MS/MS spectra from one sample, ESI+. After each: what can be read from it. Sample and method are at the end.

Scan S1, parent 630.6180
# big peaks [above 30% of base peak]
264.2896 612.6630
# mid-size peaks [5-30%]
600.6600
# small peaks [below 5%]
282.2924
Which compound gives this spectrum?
Composition C42H80NO2+; not identified further. This scan alone may not settle the call. Some main peaks are unassigned, so the spectrum may be mixed. It comes off at 24.4 min.

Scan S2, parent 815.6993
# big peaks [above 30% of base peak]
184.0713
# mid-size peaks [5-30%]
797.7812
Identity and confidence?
Composition C47H96N2O6P+; not identified further. This scan alone may not settle the call. It comes off at 24.5 min.

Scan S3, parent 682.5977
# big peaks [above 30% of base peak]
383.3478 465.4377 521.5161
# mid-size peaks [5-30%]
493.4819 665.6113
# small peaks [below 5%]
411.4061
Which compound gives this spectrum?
Tentative composition C41H80NO6+. This scan alone may not settle the call. It comes off at 24.5 min.

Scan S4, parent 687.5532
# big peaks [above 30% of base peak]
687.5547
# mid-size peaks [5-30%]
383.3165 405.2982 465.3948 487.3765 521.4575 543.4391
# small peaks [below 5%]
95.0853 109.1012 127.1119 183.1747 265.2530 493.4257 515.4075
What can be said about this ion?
Tentative composition C41H76NaO6+. It comes off at 24.6 min.
Annotated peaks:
- 687.5547 = precursor
- 543.4391 = C33H60NaO4+
- 521.4575 = C33H61O4+
- 515.4075 = C31H56NaO4+
- 493.4257 = C31H57O4+
- 487.3765 = C29H52NaO4+
- 465.3948 = C29H53O4+
- 405.2982 = C23H42NaO4+
- 383.3165 = C23H43O4+
- 265.2530 = C18H33O+
- 183.1747 = C12H23O+
- 127.1119 = C8H15O+
- 109.1012 = C8H13+
- 95.0853 = C7H11+

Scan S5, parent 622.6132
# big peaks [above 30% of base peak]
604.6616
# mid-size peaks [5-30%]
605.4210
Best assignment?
Composition C40H80NO3+; not identified further. This scan alone may not settle the call. Some main peaks are unassigned, so the spectrum may be mixed. It comes off at 24.6 min.

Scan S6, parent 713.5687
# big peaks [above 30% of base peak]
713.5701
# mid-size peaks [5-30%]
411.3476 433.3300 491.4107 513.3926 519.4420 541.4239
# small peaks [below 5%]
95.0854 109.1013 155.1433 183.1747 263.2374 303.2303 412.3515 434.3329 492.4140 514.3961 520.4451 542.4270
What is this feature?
Tentative composition C43H78NaO6+. It comes off at 24.6 min.
Annotated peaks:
- 713.5701 = precursor
- 541.4239 = C33H58NaO4+
- 519.4420 = C33H59O4+
- 513.3926 = C31H54NaO4+
- 491.4107 = C31H55O4+
- 411.3476 = C25H47O4+
- 303.2303 = C18H32NaO2+
- 263.2374 = C18H31O+
- 183.1747 = C12H23O+
- 155.1433 = C10H19O+
- 109.1013 = C8H13+
- 95.0854 = C7H11+

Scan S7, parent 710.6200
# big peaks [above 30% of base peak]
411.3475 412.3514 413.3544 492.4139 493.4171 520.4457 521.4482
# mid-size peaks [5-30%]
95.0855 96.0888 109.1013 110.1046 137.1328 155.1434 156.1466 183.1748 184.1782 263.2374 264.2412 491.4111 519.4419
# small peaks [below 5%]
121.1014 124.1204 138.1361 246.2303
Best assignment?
Tentative composition C43H82NO6+. The selected precursor is its M+2 isotope peak. It comes off at 24.6 min.

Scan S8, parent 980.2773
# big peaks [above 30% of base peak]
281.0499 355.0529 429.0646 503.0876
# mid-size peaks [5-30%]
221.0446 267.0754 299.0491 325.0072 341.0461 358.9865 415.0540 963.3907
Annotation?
Likely siloxane background ion. This scan alone may not settle the call. It comes off at 24.6 min.

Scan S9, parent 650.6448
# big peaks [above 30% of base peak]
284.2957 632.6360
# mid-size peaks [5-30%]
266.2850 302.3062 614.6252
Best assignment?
A weak lead: Cer 42:1;O2, C42H83NO3, [M+H]+. It comes off at 24.7 min.
Annotated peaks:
- 632.6360 = C42H82NO2+
- 614.6252 = C42H80NO+
- 302.3062 = C18H40NO2+
- 284.2957 = C18H38NO+
- 266.2850 = C18H36N+

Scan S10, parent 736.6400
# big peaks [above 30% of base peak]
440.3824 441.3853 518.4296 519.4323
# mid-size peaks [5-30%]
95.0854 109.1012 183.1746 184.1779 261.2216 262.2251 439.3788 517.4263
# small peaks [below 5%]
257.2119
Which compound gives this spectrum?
Low-mass fragments fit 109.1012 C8H13+, 95.0854 C7H11+. It comes off at 24.8 min.

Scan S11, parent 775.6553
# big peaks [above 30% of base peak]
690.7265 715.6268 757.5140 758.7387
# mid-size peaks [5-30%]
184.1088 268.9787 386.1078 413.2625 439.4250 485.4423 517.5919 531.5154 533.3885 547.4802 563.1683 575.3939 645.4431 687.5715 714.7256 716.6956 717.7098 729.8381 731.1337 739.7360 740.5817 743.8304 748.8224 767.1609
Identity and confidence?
Tentative composition C47H87N2O6+. Another ion of the same compound would help confirm this. It comes off at 24.8 min.

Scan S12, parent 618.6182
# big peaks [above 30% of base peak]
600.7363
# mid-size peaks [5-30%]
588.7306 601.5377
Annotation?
Likely inorganic or metal-containing ion. It comes off at 24.9 min.

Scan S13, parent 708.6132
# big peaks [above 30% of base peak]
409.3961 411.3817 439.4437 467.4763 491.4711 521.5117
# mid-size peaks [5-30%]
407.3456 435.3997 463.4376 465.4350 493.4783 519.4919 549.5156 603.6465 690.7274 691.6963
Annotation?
Composition C43H82NO6+; not identified further. This scan alone may not settle the call. Some main peaks are unassigned, so the spectrum may be mixed. It comes off at 24.9 min.

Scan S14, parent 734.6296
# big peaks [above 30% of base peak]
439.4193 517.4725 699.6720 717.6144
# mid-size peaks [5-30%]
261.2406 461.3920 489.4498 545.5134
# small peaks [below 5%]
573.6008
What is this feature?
Composition C45H84NO6+; not identified further. Class: Glycerolipids. This scan alone may not settle the call. It comes off at 24.9 min.
Annotated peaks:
- 545.5134 = C33H69O5+
- 489.4498 = C29H61O5+
- 439.4193 = C31H53N+•

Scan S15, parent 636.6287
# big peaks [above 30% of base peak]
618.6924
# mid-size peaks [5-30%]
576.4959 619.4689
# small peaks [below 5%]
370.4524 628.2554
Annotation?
Tentative composition C41H82NO3+. This scan alone may not settle the call. Some main peaks are unassigned, so the spectrum may be mixed. It comes off at 24.9 min.

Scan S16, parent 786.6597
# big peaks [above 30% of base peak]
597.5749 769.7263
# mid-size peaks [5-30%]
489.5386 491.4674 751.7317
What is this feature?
Composition C49H88NO6+; not identified further. This scan alone may not settle the call. Some main peaks are unassigned, so the spectrum may be mixed. It comes off at 25.0 min.

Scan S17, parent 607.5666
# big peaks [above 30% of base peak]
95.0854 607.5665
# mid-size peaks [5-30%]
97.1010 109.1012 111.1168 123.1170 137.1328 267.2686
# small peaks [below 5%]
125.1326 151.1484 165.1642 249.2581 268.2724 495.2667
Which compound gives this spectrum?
Composition C39H75O4+; not identified further. Class: Glycerolipids. It comes off at 25.0 min.
Annotated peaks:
- 607.5665 = precursor
- 267.2686 = C18H35O+
- 249.2581 = C18H33+
- 165.1642 = C12H21+
- 151.1484 = C11H19+
- 137.1328 = C10H17+
- 125.1326 = C9H17+
- 123.1170 = C9H15+
- 111.1168 = C8H15+
- 109.1012 = C8H13+
- 97.1010 = C7H13+
- 95.0854 = C7H11+

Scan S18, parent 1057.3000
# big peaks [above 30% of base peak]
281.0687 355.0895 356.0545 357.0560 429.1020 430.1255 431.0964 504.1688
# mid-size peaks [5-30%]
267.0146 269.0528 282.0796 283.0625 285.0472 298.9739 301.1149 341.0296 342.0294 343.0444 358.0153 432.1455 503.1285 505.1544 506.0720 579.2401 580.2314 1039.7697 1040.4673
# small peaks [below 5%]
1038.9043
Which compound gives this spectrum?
Likely siloxane background ion. This scan alone may not settle the call. It comes off at 25.1 min.

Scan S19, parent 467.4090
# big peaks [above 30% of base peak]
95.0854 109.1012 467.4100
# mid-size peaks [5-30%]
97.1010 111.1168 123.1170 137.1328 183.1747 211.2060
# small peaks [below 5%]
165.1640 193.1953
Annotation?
Tentative composition C29H55O4+. It comes off at 25.2 min.
Annotated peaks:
- 467.4100 = precursor
- 211.2060 = C14H27O+
- 193.1953 = C14H25+
- 183.1747 = C12H23O+
- 165.1640 = C12H21+
- 137.1328 = C10H17+
- 123.1170 = C9H15+
- 111.1168 = C8H15+
- 109.1012 = C8H13+
- 97.1010 = C7H13+
- 95.0854 = C7H11+

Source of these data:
Sample origin: Homo sapiens
Mass spectrometer: LTQ Velos ETD
Material: blood plasma
Method: LC-MS/MS lipidomics, positive mode
Project: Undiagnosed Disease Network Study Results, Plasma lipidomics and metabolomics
